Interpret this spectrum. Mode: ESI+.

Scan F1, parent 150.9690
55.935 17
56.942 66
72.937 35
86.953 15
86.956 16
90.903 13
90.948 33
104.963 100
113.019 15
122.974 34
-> Reads as inorganic or metal-containing ion. (p = 0.80). Retention time: 2029 s.

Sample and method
Source: Mus musculus
Mass spectrometer: Orbitrap ID-X
Preparation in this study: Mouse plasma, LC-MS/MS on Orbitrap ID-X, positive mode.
Time: 1 h
Treatment: Daboia russelii venom
Material: plasma
Method: positive mode, Orbitrap ID-X
Dataset: Snake Metabolomics bothrops Daboia
